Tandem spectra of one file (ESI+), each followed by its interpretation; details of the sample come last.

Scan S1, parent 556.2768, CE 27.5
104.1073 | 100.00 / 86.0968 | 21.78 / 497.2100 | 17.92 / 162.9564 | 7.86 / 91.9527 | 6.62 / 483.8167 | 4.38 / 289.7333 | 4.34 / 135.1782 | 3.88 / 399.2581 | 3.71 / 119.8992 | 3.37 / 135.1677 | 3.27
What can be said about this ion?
Likely the lipid LPC 18:3 (C26H48NO7P, [M+K]+). (p = 0.73). RT = 133 s.
Fragment ions: m/z 497.2100 C23H39KO7P+; m/z 162.9564 C2H5KO4P+; m/z 104.1073 C5H14NO+; m/z 86.0968 C5H12N+

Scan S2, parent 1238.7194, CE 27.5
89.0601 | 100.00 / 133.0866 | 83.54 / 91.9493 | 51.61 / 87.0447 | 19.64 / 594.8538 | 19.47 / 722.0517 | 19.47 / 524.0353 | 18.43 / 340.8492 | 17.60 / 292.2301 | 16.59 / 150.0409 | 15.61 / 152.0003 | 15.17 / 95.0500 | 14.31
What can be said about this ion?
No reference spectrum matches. Formula: undetermined. Fragments with one fitting formula: 95.0500 C6H7O+, 89.0601 C4H9O2+, 87.0447 C4H7O2+. RT = 92 s

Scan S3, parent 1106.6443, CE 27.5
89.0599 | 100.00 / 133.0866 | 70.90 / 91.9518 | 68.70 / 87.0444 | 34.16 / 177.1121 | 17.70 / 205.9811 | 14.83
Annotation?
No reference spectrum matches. Formula: undetermined. Fragments with one fitting formula: 89.0599 C4H9O2+, 87.0444 C4H7O2+. RT = 92 s

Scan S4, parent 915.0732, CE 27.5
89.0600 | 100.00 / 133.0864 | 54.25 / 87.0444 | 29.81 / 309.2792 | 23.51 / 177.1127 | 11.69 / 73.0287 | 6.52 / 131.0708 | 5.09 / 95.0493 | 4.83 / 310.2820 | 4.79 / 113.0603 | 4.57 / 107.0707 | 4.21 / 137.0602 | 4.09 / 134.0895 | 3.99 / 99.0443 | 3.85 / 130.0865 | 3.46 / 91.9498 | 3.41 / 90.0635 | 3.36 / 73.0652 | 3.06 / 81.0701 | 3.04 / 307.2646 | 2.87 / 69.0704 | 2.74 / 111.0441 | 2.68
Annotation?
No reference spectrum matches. Formula: undetermined. Fragments with one fitting formula: 89.0600 C4H9O2+, 87.0444 C4H7O2+, 73.0287 C3H5O2+. The spectrum may be mixed. RT = 148 s

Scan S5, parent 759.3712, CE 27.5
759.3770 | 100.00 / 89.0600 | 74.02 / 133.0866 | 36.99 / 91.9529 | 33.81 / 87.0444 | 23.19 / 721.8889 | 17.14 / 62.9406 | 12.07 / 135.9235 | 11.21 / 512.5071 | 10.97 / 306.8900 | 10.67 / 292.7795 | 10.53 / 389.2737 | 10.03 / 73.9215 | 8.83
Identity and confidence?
Reads as multiply charged ion. Another ion of the same compound would help confirm this. (p = 0.90). RT = 81 s

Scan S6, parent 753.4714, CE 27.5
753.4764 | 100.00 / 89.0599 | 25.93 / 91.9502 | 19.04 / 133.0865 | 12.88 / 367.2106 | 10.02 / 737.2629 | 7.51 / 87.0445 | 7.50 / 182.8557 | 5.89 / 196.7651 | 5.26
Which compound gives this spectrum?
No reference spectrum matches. Formula: undetermined. Fragments with one fitting formula: 89.0599 C4H9O2+, 87.0445 C4H7O2+. RT = 105 s

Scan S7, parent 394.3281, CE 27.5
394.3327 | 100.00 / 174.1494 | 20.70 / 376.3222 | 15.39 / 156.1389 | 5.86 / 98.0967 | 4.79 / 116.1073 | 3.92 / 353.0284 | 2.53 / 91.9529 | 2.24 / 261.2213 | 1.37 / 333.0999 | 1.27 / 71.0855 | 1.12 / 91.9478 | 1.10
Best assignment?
Likely formula C24H43NO3 ([M+H]+, ion C24H44NO3+). (p = 0.87). RT = 122 s.
Fragment ions: m/z 394.3327 precursor; m/z 376.3222 C24H42NO2+; m/z 261.2213 C18H29O+; m/z 174.1494 C9H20NO2+; m/z 156.1389 C9H18NO+; m/z 116.1073 C6H14NO+; m/z 98.0967 C6H12N+; m/z 71.0855 C5H11+

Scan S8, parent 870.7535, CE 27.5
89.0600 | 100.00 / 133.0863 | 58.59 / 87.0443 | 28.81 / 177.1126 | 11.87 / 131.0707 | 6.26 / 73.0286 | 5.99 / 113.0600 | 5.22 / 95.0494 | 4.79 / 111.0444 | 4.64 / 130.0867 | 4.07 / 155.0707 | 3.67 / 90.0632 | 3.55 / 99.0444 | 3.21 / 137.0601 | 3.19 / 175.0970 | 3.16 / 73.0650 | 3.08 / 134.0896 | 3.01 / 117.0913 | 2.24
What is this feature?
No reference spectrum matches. Formula: undetermined. Fragments with one fitting formula: 89.0600 C4H9O2+, 87.0443 C4H7O2+, 73.0286 C3H5O2+. RT = 71 s

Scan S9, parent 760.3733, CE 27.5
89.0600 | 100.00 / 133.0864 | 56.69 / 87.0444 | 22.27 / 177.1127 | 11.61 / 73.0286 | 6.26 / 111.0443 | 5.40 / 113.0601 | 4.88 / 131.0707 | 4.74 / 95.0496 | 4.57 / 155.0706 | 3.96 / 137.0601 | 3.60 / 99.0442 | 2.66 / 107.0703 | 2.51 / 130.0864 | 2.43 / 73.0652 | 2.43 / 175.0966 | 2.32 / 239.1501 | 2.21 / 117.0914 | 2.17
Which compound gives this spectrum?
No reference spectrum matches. Formula: undetermined. Fragments with one fitting formula: 89.0600 C4H9O2+, 87.0444 C4H7O2+, 73.0286 C3H5O2+. The spectrum may be mixed. RT = 82 s

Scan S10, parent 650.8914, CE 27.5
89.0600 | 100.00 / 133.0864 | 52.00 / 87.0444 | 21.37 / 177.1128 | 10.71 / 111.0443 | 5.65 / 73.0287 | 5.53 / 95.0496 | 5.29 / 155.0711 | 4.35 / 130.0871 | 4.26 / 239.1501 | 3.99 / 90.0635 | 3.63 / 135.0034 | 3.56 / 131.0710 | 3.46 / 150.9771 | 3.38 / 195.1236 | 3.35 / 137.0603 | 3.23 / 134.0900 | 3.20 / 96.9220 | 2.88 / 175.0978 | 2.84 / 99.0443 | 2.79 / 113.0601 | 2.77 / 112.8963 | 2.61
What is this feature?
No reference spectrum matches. Formula: undetermined. Fragments with one fitting formula: 89.0600 C4H9O2+, 87.0444 C4H7O2+, 73.0287 C3H5O2+. RT = 76 s

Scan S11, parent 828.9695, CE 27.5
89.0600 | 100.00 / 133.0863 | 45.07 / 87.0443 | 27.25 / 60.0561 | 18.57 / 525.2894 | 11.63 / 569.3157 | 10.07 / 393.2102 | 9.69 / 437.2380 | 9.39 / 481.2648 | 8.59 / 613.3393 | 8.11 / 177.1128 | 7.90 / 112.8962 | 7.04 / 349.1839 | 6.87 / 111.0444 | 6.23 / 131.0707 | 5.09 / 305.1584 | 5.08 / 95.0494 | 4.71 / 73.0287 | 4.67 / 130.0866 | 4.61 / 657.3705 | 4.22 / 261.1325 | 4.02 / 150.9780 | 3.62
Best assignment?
Reads as multiply charged ion. Another ion of the same compound would help confirm this. (p = 0.90). RT = 78 s

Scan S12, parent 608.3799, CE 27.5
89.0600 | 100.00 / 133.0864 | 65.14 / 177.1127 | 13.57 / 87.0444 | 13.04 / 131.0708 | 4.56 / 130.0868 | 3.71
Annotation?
[M+NH4]+ of C26H54O14, probably HO-PEG13-OH, OCCOCCOCCOCCOCCOCCOCCOCCOCCOCCOCCOCCOCCO. Class: Organooxygen compounds. (p = 0.80) The spectrum may be mixed. RT = 71 s.
Fragment ions: m/z 177.1127 C8H17O4+; m/z 133.0864 C6H13O3+; m/z 131.0708 C6H11O3+; m/z 89.0600 C4H9O2+; m/z 87.0444 C4H7O2+
Ranked candidates for C26H54O14 [M+NH4]+: HO-PEG13-OH, OCCOCCOCCOCCOCCOCCOCCOCCOCCOCCOCCOCCOCCO, p=0.80; none of these, p=0.20

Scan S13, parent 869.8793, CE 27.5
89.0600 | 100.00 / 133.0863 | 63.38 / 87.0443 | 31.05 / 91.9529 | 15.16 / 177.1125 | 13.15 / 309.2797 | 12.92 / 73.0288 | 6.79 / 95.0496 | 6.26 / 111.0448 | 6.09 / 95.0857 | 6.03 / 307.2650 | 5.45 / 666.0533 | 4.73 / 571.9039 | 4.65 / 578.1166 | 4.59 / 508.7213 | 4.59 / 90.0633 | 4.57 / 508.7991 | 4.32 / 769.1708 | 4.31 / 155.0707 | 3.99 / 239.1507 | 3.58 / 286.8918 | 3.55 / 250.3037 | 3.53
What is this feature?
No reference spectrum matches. Formula: undetermined. Fragments with one fitting formula: 111.0448 C6H7O2+, 95.0857 C7H11+, 89.0600 C4H9O2+, 87.0443 C4H7O2+, 73.0288 C3H5O2+. The spectrum may be mixed. RT = 140 s

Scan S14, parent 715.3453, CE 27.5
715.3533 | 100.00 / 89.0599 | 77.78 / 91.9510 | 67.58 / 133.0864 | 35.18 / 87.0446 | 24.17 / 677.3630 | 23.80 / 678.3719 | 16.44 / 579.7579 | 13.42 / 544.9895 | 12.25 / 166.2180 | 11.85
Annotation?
Reads as multiply charged ion. Another ion of the same compound would help confirm this. (p = 0.90). RT = 81 s

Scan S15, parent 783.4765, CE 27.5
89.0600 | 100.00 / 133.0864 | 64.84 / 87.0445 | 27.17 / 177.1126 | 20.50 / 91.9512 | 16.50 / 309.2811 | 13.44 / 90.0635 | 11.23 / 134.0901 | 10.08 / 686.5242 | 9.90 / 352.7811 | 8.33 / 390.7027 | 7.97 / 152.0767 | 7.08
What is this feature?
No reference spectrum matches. Formula: undetermined. Fragments with one fitting formula: 89.0600 C4H9O2+, 87.0445 C4H7O2+. The spectrum may be mixed. RT = 142 s

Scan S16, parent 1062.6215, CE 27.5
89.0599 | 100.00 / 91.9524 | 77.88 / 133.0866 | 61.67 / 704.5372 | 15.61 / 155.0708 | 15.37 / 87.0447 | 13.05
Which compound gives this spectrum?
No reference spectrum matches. Formula: undetermined. Fragments with one fitting formula: 89.0599 C4H9O2+, 87.0447 C4H7O2+. RT = 92 s

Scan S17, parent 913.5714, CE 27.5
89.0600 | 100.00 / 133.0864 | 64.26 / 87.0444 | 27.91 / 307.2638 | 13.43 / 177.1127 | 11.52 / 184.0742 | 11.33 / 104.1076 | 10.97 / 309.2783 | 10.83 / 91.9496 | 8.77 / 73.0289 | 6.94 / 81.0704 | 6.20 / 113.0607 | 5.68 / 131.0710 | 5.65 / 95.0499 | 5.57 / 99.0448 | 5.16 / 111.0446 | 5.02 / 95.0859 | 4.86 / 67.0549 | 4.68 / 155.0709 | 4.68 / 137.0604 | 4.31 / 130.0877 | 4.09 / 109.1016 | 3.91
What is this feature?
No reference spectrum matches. Formula: undetermined. Fragments with one fitting formula: 113.0607 C6H9O2+, 104.1076 C5H14NO+, 99.0448 C5H7O2+, 95.0499 C6H7O+, 89.0600 C4H9O2+, 87.0444 C4H7O2+, 81.0704 C6H9+, 73.0289 C3H5O2+. The spectrum may be mixed. RT = 148 s

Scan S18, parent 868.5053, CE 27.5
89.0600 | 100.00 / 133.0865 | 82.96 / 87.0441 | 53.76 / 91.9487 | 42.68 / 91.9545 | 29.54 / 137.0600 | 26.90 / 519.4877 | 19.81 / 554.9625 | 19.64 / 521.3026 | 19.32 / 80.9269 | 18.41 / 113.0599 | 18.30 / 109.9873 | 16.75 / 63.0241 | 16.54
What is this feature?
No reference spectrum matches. Formula: undetermined. Fragments with one fitting formula: 89.0600 C4H9O2+, 87.0441 C4H7O2+, 63.0241 C5H3+. RT = 94 s

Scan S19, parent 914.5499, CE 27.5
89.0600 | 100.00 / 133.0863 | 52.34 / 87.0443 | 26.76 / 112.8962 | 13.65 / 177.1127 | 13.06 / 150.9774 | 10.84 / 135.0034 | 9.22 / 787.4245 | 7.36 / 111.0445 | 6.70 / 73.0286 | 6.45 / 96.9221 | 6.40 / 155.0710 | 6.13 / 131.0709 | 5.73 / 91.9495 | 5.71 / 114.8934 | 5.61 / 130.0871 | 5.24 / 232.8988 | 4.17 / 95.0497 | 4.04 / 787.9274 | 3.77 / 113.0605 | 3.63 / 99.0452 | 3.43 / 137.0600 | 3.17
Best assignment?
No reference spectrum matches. Formula: undetermined. Fragments with one fitting formula: 130.0871 C6H12NO2+, 89.0600 C4H9O2+, 87.0443 C4H7O2+, 73.0286 C3H5O2+. The spectrum may be mixed. RT = 76 s

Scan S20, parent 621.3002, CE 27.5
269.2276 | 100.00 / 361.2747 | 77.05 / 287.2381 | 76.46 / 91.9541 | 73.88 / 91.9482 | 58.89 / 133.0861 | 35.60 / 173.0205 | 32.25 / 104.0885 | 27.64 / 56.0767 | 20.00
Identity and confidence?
Likely the lipid LPI 20:4 (C29H49O12P, [M+H]+). This scan alone may not settle the call. (p = 0.75). RT = 139 s.
Fragment ions: m/z 361.2747 C23H37O3+; m/z 287.2381 C20H31O+; m/z 269.2276 C20H29+; m/z 173.0205 C3H10O6P+; m/z 133.0861 C6H13O3+

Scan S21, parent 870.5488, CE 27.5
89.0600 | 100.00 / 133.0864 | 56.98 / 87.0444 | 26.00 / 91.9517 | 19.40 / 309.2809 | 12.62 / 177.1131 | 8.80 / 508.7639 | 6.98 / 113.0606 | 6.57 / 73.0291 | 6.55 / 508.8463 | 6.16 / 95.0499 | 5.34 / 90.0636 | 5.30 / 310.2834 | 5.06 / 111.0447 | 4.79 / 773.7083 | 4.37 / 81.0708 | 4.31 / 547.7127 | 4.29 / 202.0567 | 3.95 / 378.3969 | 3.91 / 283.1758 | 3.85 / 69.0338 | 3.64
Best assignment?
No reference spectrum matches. Formula: undetermined. Fragments with one fitting formula: 113.0606 C6H9O2+, 95.0499 C6H7O+, 89.0600 C4H9O2+, 87.0444 C4H7O2+, 73.0291 C3H5O2+. The spectrum may be mixed. RT = 133 s

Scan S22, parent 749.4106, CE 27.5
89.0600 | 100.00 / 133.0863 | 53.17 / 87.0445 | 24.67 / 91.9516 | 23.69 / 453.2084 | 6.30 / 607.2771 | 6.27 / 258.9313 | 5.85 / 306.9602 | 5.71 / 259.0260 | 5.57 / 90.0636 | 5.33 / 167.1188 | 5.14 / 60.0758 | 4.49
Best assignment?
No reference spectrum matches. Formula: undetermined. Fragments with one fitting formula: 89.0600 C4H9O2+, 87.0445 C4H7O2+. RT = 89 s

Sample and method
Organism or sample type: Mus musculus
Acquired on: Thermo Q Exactive Orbitrap
Medium: control diet
Material: blood plasma
Treatment: dimethyl fumarate
Run details: chromatography: Reversed phase; Thermo Acclaim C30 (150 x 2.1mm,3um); sample source: Plasma; diet: ctrl
Data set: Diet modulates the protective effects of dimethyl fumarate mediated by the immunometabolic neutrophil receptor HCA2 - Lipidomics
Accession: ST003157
